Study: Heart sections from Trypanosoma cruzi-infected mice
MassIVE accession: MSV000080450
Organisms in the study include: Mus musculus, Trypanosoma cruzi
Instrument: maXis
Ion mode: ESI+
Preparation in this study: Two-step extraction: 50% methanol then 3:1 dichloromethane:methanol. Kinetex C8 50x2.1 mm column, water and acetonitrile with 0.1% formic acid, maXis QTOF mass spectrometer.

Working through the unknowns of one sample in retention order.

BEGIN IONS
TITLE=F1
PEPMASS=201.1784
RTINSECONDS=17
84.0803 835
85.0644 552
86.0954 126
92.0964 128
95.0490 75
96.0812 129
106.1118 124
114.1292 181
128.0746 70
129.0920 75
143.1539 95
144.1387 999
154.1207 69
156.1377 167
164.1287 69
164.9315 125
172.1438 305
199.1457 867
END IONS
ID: No confident formula. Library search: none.

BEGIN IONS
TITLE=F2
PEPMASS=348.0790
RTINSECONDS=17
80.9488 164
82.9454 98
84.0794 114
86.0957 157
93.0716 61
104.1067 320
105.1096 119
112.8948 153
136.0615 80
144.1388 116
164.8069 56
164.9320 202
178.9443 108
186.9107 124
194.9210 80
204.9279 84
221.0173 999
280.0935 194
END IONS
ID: Fragments with one fitting formula: 104.1067 C5H14NO+, 93.0716 C7H9+, 86.0957 C5H12N+, 84.0794 C5H10N+. Often a marker: 104.1067 (choline), 86.0957 (leucine or isoleucine immonium); isomers are possible. No confident formula. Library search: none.

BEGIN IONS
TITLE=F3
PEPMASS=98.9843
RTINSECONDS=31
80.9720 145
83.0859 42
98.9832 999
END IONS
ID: Best ion formula, uncertain: H4O4P+. Possibly formed in the source.

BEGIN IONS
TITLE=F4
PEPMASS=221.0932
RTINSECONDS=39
77.0090 100
85.0300 91 C4H5O2+
86.0953 97
88.0220 100
115.0575 144
120.0780 91
120.9818 116
121.9648 91
128.9876 113
130.0642 999 C9H8N+
132.0238 113
132.0451 362 C8H6NO+
135.0557 91 C7H7N2O+
137.1138 122
144.1430 108
157.0768 91 C10H9N2+
200.1446 94
203.0858 97
END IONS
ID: Best ion formula, uncertain: C11H13N2O3+.
Possible structures for C11H9NO3 [M+NH4]+ (probability): Indole-3-pyrubate, O=C(O)C(=O)Cc1c[nH]c2ccccc12 (0.10); something else (0.90)

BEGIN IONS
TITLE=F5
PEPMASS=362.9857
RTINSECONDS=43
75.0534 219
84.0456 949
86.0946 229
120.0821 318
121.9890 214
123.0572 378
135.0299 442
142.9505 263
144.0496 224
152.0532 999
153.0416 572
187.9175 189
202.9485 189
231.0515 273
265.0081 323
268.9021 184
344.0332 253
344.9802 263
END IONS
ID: Losses from the precursor: H3PO4 to 265.0081. Fragments with one fitting formula: 84.0456 C4H6NO+. Often a marker: 84.0456 (glutamate or glutamine fragment); isomers are possible. No confident formula. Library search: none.

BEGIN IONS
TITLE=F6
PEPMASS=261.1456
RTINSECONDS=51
81.0346 166 C5H5O+
84.0443 999 C4H6NO+
84.0794 134 C5H10N+
85.0274 72 C4H5O2+
86.0961 331 C5H12N+
87.0552 74 C3H7N2O+
95.0848 81 C7H11+
98.9862 253
103.0534 74 C8H7+
106.0484 81 C3H8NO3+
120.0839 278
130.0492 76 C5H8NO3+
133.9668 76
144.1447 92
148.9922 78
170.9092 81
176.9788 116
257.2050 83
END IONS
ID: Ion C11H21N2O5+, likely [M+H]+ of C11H20N2O5; structure open. Likely class: Carboxylic acids and derivatives. A better scan would help confirm this.

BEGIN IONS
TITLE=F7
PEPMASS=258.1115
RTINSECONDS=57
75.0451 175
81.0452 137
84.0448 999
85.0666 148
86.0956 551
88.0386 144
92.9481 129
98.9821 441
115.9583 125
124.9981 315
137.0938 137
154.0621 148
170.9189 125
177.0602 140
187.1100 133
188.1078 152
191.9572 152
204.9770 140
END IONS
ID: Ion formula C8H21NO6P+; adduct and structure open. A better scan would help confirm this.

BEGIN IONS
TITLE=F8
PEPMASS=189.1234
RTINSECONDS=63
83.0473 69
84.0454 106 C4H6NO+
84.9578 65
86.0963 361 C5H12N+
90.9441 102
98.9828 104
115.0564 73
118.0645 999 C8H8N+
119.0763 80
120.0537 65
128.0351 82
131.0009 69
132.1029 106 C6H14NO2+
133.9596 65
142.0622 102
144.0794 78
146.0607 162
147.0643 76
END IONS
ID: Best ion formula, uncertain: C8H17N2O3+. Likely class: Carboxylic acids and derivatives.

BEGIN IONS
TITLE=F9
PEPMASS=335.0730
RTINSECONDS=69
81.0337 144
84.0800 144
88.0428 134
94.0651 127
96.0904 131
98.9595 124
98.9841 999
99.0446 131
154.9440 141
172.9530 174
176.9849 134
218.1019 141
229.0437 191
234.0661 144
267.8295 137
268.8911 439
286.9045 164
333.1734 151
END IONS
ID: Fragments with one fitting formula: 84.0800 C5H10N+. No confident formula. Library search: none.

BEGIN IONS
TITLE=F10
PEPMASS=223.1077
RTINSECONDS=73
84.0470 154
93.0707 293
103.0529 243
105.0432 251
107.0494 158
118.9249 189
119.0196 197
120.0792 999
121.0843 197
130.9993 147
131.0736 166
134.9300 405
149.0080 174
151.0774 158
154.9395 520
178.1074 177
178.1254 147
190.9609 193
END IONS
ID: Best ion formula, uncertain: C11H15N2O3+. Some main peaks are unassigned, so the spectrum may be mixed.

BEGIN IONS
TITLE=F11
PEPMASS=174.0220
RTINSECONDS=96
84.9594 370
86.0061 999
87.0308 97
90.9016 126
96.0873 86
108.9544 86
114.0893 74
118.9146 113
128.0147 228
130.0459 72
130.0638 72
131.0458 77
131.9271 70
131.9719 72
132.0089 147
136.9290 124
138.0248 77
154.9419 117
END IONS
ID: Ion C6H8NO3S+, likely [M+H]+ of C6H7NO3S; structure open.

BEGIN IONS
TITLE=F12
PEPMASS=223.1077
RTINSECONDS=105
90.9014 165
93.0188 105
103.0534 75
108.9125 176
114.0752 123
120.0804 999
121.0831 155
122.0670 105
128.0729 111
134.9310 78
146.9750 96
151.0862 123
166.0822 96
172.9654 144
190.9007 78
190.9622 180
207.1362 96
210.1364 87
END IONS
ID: Ion C11H15N2O3+, likely [M+H]+ of C11H14N2O3; structure open. Some main peaks are unassigned, so the spectrum may be mixed.

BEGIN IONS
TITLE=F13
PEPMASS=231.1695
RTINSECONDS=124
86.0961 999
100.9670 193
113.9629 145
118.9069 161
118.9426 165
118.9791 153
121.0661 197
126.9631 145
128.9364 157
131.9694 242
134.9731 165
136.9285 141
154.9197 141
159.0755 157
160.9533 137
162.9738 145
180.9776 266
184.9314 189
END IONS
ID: Fragments with one fitting formula: 86.0961 C5H12N+. Often a marker: 86.0961 (leucine or isoleucine immonium); isomers are possible. No confident formula. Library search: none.

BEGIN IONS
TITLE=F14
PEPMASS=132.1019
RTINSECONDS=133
80.9932 140
84.9583 94
86.0963 999 C5H12N+
88.9922 106
103.0565 305
103.1315 45
104.0543 185
110.9731 94
118.0613 94
120.9778 98
END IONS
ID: Best ion formula, uncertain: C6H14NO2+. Another ion of the same compound would help confirm this.

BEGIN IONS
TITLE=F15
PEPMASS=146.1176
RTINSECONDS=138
82.0540 28
84.0444 121 C4H6NO+
84.0725 70
86.0956 999 C5H12N+
87.1005 192
90.9541 46
91.0527 51
99.0037 41
104.0502 38
105.0333 48
106.0395 58
118.0630 55
118.9669 60
130.0416 59
143.0023 29
END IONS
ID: Ion formula C7H16NO2+; adduct and structure open. Likely class: Carboxylic acids and derivatives. A better scan would help confirm this.

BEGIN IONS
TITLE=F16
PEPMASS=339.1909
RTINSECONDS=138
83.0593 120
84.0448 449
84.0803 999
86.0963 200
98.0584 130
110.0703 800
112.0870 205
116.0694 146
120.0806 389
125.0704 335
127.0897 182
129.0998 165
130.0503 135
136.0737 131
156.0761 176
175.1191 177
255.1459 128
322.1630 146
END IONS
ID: Losses from the precursor: NH3 to 322.1630. Fragments with one fitting formula: 116.0694 C5H10NO2+, 86.0963 C5H12N+, 84.0803 C5H10N+, 84.0448 C4H6NO+. Often a marker: 86.0963 (leucine or isoleucine immonium), 84.0803 (lysine or pipecolate immonium), 84.0448 (glutamate or glutamine fragment); isomers are possible. No confident formula. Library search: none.

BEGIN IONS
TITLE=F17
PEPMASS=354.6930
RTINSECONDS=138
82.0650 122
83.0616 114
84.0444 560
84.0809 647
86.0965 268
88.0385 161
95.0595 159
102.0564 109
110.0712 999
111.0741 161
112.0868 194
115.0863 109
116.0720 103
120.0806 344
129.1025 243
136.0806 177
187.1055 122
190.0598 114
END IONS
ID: Fragments with one fitting formula: 116.0720 C5H10NO2+, 115.0863 C5H11N2O+, 102.0564 C4H8NO2+, 88.0385 C3H6NO2+, 86.0965 C5H12N+, 84.0809 C5H10N+, 83.0616 C4H7N2+. Often a marker: 86.0965 (leucine or isoleucine immonium), 84.0809 (lysine or pipecolate immonium); isomers are possible. No confident formula. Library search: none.

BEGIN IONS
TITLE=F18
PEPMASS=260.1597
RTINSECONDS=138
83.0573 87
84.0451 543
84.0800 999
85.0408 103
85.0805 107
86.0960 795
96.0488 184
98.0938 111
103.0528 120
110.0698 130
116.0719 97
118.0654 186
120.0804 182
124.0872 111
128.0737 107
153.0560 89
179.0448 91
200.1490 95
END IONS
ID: Fragments with one fitting formula: 116.0719 C5H10NO2+, 86.0960 C5H12N+, 85.0408 C3H5N2O+, 84.0800 C5H10N+, 84.0451 C4H6NO+. Often a marker: 86.0960 (leucine or isoleucine immonium), 84.0800 (lysine or pipecolate immonium), 84.0451 (glutamate or glutamine fragment); isomers are possible. Formula candidates: C11H22N3O4+ (69% of fragment height). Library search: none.

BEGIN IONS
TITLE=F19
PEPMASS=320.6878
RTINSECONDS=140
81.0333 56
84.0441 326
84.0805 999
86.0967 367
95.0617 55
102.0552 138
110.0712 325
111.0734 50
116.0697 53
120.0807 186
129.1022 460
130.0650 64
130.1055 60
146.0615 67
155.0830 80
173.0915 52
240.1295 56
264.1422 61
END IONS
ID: Fragments with one fitting formula: 116.0697 C5H10NO2+, 102.0552 C4H8NO2+, 95.0617 C5H7N2+, 86.0967 C5H12N+, 84.0805 C5H10N+. Often a marker: 86.0967 (leucine or isoleucine immonium), 84.0805 (lysine or pipecolate immonium); isomers are possible. No confident formula. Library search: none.

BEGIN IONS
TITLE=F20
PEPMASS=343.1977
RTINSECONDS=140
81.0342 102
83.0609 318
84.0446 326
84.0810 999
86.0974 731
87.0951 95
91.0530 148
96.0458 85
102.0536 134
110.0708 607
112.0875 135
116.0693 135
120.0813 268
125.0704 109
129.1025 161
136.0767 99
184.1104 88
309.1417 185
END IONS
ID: Fragments with one fitting formula: 120.0813 C8H10N+, 116.0693 C5H10NO2+, 102.0536 C4H8NO2+, 96.0458 C5H6NO+, 86.0974 C5H12N+, 84.0810 C5H10N+, 84.0446 C4H6NO+, 83.0609 C4H7N2+. Often a marker: 120.0813 (phenylalanine immonium), 86.0974 (leucine or isoleucine immonium), 84.0810 (lysine or pipecolate immonium); isomers are possible. Formula candidates: C15H27N4O5+ (85% of fragment height). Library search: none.

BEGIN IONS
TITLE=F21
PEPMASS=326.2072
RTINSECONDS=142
83.0601 106 C4H7N2+
84.0435 229 C4H6NO+
84.0806 495 C5H10N+
86.0964 999 C5H12N+
91.0544 94 C7H7+
98.0610 232 C5H8NO+
103.0543 74 C8H7+
108.0689 119
110.0697 586
115.0868 76 C5H11N2O+
116.0703 331 C5H10NO2+
120.0810 295 C8H10N+
129.1031 76 C6H13N2O+
134.0474 382
183.1503 123 C10H19N2O+
211.1442 113 C11H19N2O2+
213.1238 747 C10H17N2O3+
247.1180 306
END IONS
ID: Ion C16H28N3O4+, likely [M+H]+ of C16H27N3O4; structure open. A better scan would help confirm this.
Possible structures for C16H27N3O4 [M+H]+ (probability): Ile-Pro-Pro, CCC(C)C(N)C(=O)N1CCCC1C(=O)N1CCCC1C(=O)O (0.28); Leu-Pro-Pro, CC(C)CC(N)C(=O)N1CCCC1C(=O)N1CCCC1C(=O)O (0.17); something else (0.55)

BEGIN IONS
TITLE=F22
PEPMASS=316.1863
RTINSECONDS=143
83.0598 175 C4H7N2+
84.0460 363 C4H6NO+
84.0799 785 C5H10N+
86.0973 999 C5H12N+
91.0543 109 C7H7+
95.0596 111 C5H7N2+
98.0596 101 C5H8NO+
110.0706 409 C5H8N3+
112.0859 168 C5H10N3+
115.0571 109
129.1033 122 C6H13N2O+
130.0666 116 C9H8N+
130.0859 184 C6H12NO2+
131.0795 143
182.0779 100 C4H12N3O5+
185.0927 119 C8H13N2O3+
215.1399 116 C10H19N2O3+
229.1548 349 C11H21N2O3+
END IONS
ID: Ion C14H26N3O5+, likely [M+H]+ of C14H25N3O5; structure open. A better scan would help confirm this.

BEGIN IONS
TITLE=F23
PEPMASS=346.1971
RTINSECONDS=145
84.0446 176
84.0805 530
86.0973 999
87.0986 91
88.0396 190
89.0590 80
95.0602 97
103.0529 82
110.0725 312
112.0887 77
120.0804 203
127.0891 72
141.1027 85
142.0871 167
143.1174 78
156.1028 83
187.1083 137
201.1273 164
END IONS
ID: Fragments with one fitting formula: 89.0590 C4H9O2+, 88.0396 C3H6NO2+, 86.0973 C5H12N+, 84.0805 C5H10N+, 84.0446 C4H6NO+. Often a marker: 86.0973 (leucine or isoleucine immonium), 84.0805 (lysine or pipecolate immonium), 84.0446 (glutamate or glutamine fragment); isomers are possible. Formula candidates: C15H28N3O6+ (93% of fragment height). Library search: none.

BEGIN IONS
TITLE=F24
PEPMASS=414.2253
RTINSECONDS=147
84.0815 56 C5H10N+
86.0964 668 C5H12N+
87.0988 38
98.9840 129 H4O4P+
104.1072 327 C5H14NO+
109.1013 24
110.0713 29
120.0798 31
124.9998 490 C2H6O4P+
166.0625 28
184.0740 999
185.0765 34
231.1612 24
396.2169 24
412.2109 45
414.2245 145 C17H37NO8P+ (precursor)
END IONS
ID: A weak lead: LPC 9:0;O, C17H36NO8P, [M+H]+.

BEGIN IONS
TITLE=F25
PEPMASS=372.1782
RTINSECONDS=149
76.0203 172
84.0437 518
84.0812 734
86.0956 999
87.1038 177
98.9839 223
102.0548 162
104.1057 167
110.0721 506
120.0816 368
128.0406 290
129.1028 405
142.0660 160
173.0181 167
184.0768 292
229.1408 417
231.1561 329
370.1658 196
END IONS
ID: Fragments with one fitting formula: 142.0660 C10H8N+, 120.0816 C8H10N+, 104.1057 C5H14NO+, 102.0548 C4H8NO2+, 86.0956 C5H12N+, 84.0812 C5H10N+. Often a marker: 120.0816 (phenylalanine immonium), 104.1057 (choline), 86.0956 (leucine or isoleucine immonium); isomers are possible. No confident formula. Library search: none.
